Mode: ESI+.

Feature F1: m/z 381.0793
- vs (60-100%): 200.0442 / 381.0770 [C15H18NaO10+ (precursor)]
- s (25-60%): 191.0390
- m (5-25%): 73.0287 [C3H5O2+] / 85.0286 [C4H5O2+] / 97.0285 [C5H5O2+] / 123.0440 [C7H7O2+] / 143.0192 [C2H7O7+] / 155.0285 / 161.0291 / 164.9306 / 173.0295 [C3H9O8+] / 181.0182 / 182.0340 / 187.0173 / 190.0239 / 193.0504 [C10H9O4+] / 196.0235 / 200.9749 / 202.0237 / 203.0399 [C4H11O9+] / 211.0295 / 219.0501 [C8H11O7+] / 232.0348 / 241.0398 / 247.0400 / 261.0461 / 262.0448
Result: Best ion formula, uncertain: C15H18NaO10+. This scan alone may not settle the call. Estimated probability 0.78. Elutes at 17 s.

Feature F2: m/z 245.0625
- vs (60-100%): 112.0506 / 203.0527 [C6H12NaO6+ (C2H2O lost)] / 245.0632 [C8H14NaO7+ (precursor)]
- m (5-25%): 73.0287 [C3H5O2+] / 85.0286 [C4H5O2+] / 113.0347 / 185.0397 / 191.0388 / 200.0440 / 204.0559
- w (0-5%): 69.0339 / 97.0283 [C5H5O2+] / 98.9755 / 119.0179 / 125.0171 / 127.0389 / 146.0234 / 147.0311 / 155.0287 / 156.0362 / 158.9970 / 161.0284 / 170.0332 / 176.0339 / 177.0080 / 226.0705 / 227.0531 [C8H12NaO6+ (H2O lost)] / 228.1232
Result: Ion C8H14NaO7+, likely [M+Na]+ of C8H14O7; structure open. This scan alone may not settle the call. Estimated probability 0.79. Elutes at 19 s.

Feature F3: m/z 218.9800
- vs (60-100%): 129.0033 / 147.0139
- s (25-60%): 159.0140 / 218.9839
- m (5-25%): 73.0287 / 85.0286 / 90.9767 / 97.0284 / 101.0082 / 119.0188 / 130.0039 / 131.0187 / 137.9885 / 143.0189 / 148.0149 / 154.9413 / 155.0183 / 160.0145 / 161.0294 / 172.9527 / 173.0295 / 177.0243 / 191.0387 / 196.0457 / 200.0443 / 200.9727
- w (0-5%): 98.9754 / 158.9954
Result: Reads as inorganic or metal-containing ion. This scan alone may not settle the call. Estimated probability 0.78. Elutes at 15 s.

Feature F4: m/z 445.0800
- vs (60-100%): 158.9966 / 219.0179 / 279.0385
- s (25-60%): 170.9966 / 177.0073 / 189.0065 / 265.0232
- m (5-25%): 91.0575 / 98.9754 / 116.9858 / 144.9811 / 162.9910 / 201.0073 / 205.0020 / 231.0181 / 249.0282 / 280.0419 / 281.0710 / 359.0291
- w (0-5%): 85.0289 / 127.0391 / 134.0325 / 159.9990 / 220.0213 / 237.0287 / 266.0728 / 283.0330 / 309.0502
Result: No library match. Tentative formulas, best first: C12H22N4O10PS+ (100% of fragment height). Elutes at 20 s.

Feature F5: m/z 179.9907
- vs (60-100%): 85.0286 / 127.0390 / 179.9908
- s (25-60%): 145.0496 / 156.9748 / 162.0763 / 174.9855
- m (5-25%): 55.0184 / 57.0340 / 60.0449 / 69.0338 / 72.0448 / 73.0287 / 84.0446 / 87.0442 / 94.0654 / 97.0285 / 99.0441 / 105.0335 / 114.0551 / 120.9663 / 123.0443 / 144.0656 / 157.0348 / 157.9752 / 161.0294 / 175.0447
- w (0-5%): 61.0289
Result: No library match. No confident formula. Small ions: 55.0184 C3H3O+. Elutes at 15 s.

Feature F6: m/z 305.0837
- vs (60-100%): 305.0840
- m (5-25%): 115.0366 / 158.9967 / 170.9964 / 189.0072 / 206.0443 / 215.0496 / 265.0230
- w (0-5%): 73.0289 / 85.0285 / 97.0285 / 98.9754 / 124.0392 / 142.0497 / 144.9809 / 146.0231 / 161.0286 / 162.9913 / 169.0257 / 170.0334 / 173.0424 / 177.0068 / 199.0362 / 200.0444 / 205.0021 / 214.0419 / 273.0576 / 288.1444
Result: Best ion formula, uncertain: C10H18NaO9+. This scan alone may not settle the call. Elutes at 18 s.

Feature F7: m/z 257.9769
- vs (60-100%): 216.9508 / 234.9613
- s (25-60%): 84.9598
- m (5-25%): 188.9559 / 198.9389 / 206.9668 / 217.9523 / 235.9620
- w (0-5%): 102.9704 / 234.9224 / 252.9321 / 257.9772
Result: Reads as inorganic or metal-containing ion. Estimated probability 0.80. Elutes at 14 s.

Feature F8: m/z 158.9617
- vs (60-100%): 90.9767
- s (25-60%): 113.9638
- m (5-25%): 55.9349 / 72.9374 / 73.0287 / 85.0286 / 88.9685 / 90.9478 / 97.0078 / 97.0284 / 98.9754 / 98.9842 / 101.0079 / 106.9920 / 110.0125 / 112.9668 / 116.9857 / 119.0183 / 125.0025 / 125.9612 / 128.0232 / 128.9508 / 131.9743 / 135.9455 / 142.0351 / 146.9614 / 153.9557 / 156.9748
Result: Reads as inorganic or metal-containing ion. Estimated probability 0.80. Elutes at 15 s.

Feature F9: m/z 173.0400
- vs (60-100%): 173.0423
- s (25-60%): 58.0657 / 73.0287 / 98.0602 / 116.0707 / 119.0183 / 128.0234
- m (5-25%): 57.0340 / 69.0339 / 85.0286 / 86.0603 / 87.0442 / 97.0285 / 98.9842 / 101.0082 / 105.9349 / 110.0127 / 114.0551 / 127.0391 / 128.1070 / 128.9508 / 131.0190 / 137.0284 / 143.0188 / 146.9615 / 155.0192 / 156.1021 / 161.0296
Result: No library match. No confident formula. Small ions: 114.0551 C5H8NO2+, 87.0442 C4H7O2+, 86.0603 C4H8NO+, 85.0286 C4H5O2+, 73.0287 C3H5O2+, 58.0657 C3H8N+, 57.0340 C3H5O+. Elutes at 16 s.

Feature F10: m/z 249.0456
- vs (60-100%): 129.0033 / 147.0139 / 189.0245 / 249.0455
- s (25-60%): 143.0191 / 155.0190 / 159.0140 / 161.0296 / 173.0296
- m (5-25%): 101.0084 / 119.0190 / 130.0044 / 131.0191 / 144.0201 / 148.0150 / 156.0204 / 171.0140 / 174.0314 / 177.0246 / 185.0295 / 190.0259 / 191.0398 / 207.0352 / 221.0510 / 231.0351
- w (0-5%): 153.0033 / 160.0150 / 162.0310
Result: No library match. Tentative formulas, best first: C6H9N4O7+ (89% of fragment height). Precursor loses C2H4O2 to 189.0245. Elutes at 16 s.

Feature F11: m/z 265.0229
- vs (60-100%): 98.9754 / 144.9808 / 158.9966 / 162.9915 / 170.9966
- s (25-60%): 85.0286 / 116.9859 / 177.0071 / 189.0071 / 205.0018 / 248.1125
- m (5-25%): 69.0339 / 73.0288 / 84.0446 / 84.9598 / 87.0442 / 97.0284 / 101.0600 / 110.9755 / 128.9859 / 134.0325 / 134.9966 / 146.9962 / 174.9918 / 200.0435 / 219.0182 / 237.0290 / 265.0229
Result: Likely calcium adduct ion: CaC7H13O8+. Estimated probability 0.97. Elutes at 21 s.

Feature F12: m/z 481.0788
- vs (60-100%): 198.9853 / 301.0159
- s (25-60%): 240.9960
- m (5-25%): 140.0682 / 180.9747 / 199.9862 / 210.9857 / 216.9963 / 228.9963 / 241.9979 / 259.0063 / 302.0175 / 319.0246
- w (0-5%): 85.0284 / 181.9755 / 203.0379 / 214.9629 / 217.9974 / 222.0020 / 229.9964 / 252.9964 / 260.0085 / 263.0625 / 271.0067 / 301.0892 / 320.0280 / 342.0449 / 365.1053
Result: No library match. No confident formula. Precursor loses C6H10O5 to 319.0246, C6H12O6 to 301.0159. Elutes at 18 s.

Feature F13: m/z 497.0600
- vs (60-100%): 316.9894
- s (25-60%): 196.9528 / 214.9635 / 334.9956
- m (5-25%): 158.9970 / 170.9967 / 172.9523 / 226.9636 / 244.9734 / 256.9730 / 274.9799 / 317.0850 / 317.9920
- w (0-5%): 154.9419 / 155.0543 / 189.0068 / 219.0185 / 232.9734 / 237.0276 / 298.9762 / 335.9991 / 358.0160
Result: Reads as inorganic or metal-containing ion. Estimated probability 0.80. Elutes at 20 s.

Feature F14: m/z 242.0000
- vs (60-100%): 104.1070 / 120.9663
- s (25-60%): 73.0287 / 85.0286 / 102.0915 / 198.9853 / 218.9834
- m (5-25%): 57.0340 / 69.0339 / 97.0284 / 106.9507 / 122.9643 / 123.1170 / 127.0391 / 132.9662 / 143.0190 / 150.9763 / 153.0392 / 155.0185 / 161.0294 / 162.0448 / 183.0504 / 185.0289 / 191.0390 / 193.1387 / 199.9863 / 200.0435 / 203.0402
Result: Reads as inorganic or metal-containing ion. This scan alone may not settle the call. Estimated probability 0.78. Elutes at 16 s.

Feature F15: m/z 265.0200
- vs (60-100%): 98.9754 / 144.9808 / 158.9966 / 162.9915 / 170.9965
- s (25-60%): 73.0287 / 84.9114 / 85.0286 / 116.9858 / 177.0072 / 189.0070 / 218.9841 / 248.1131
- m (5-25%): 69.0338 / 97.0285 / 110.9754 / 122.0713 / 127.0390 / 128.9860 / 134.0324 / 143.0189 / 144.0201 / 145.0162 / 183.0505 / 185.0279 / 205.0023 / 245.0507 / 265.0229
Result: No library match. Tentative formulas, best first: C5H11N2NaO7P+ (86% of fragment height). Small ions: 73.0287 C3H5O2+. Elutes at 15 s.

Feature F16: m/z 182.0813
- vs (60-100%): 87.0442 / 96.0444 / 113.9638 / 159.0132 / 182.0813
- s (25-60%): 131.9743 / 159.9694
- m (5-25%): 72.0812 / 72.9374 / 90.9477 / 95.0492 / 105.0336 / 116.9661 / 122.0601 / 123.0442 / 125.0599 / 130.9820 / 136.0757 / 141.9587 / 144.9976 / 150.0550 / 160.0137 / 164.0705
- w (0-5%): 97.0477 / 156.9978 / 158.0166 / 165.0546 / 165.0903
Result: Best ion formula, uncertain: C9H12NO3+. Elutes at 21 s.

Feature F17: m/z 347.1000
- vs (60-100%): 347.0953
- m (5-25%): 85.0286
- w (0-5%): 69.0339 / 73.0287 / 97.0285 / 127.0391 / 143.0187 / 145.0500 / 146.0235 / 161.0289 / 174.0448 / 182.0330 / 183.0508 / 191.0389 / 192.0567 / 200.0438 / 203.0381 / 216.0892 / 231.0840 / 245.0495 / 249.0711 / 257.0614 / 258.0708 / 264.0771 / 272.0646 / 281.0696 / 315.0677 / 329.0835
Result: Best ion formula, uncertain: C14H19O10+. Possibly formed in the source. Elutes at 18 s.

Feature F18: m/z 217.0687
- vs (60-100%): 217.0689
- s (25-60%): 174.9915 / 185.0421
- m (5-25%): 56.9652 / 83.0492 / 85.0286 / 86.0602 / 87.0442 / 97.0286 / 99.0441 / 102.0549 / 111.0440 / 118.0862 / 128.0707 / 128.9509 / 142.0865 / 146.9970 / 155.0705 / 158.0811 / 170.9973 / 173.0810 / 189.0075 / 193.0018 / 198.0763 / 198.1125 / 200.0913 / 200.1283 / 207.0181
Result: Composition C7H14NaO6+; not identified further. This scan alone may not settle the call. Elutes at 21 s.

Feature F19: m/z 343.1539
- vs (60-100%): 163.0755 [C10H11O2+]
- s (25-60%): 90.9767 / 105.0336 [C7H5O+]
- m (5-25%): 85.0286 [C4H5O2+] / 127.0393 [C6H7O3+] / 145.0496 [C6H9O4+] / 164.0789 / 292.9380
- w (0-5%): 69.0339 / 97.0285 [C5H5O2+] / 143.0190 / 173.0298 / 198.9851 / 296.9076
Result: [M+H]+ of C20H22O5; probably Di(propylene glycol) dibenzoate, CC(COCC(C)OC(=O)c1ccccc1)OC(=O)c1ccccc1 or a near isomer. Likely class: Benzene and substituted derivatives. Estimated probability 0.75. Elutes at 14 s.
Structure candidates for C20H22O5 [M+H]+, most likely first: Di(propylene glycol) dibenzoate, CC(COCC(C)OC(=O)c1ccccc1)OC(=O)c1ccccc1, p=0.42; 2-(2-benzoyloxypropoxy)propyl benzoate, CC(COC(=O)c1ccccc1)OCC(C)OC(=O)c1ccccc1, p=0.18; 2-(1-benzoyloxypropan-2-yloxy)propyl benzoate, CC(COC(=O)c1ccccc1)OC(C)COC(=O)c1ccccc1, p=0.06; 3-(3-benzoyloxypropoxy)propyl benzoate, O=C(OCCCOCCCOC(=O)c1ccccc1)c1ccccc1, p=0.05; none of these, p=0.29

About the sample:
Organism: Homo sapiens
Acquired on: Q Exactive
Study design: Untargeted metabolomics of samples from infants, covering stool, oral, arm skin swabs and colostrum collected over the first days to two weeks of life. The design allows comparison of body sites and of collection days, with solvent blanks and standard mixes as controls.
Extract: ethanol-water (9:1)
Method: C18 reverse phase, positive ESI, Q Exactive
Time: day 7
Material: arm skin swab
Tags: SEED, untargeted metabolomics, fecal
